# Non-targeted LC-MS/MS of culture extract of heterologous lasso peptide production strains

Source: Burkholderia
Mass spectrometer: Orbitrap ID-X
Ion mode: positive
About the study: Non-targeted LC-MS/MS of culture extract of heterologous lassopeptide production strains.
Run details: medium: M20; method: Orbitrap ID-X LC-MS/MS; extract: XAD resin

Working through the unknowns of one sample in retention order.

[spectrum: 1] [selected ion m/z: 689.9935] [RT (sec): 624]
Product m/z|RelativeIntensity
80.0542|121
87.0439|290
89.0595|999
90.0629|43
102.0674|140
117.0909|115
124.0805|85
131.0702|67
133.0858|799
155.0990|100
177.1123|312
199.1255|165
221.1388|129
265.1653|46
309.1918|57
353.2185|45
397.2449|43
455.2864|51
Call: Fragments with one fitting formula: 131.0702 C6H11O3+, 117.0909 C6H13O2+, 89.0595 C4H9O2+, 87.0439 C4H7O2+. Possible markers: 89.0595 (polyethylene glycol unit).

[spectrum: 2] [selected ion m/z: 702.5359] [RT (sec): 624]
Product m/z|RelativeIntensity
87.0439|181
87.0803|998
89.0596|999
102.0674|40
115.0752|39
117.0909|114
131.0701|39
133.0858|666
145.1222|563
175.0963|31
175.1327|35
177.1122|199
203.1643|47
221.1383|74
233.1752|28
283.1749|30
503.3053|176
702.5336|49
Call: Best ion formula, uncertain: C35H76NO12+. This scan alone may not settle the call. Estimated probability 0.71.
Assigned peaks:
m/z 87.0439 C4H7O2+
m/z 87.0803 C5H11O+
m/z 89.0596 C4H9O2+
m/z 117.0909 C6H13O2+
m/z 145.1222 C8H17O2+
m/z 177.1122 C8H17O4+
m/z 203.1643 C11H23O3+
m/z 221.1383 C10H21O5+
m/z 503.3053 C22H47O12+ (C13H29N lost)
m/z 702.5336 C35H76NO12+ precursor
Possible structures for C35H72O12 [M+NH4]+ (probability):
CCCCCCCCCCCCCOCCOCCOCCOCCOCCOCCOCCOCCOCCOCCOCCO (24%)
CCCCCCCOCCOCCOCCOCCOCCOCCOCCOCCOCCOCCOCCOCCCCCC (8%)
CCCCCCCCOCCOCCOCCOCCOCCOCCOCCOCCOCCOCCOCCOCCCCC (3%)
other (65%)

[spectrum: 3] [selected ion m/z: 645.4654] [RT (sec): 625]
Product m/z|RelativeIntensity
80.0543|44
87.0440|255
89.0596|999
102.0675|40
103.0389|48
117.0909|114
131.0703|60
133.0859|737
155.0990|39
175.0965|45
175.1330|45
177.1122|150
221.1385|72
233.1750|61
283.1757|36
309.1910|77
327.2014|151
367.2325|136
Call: Fragments with one fitting formula: 131.0703 C6H11O3+, 117.0909 C6H13O2+, 89.0596 C4H9O2+, 87.0440 C4H7O2+. Possible markers: 89.0596 (polyethylene glycol unit).
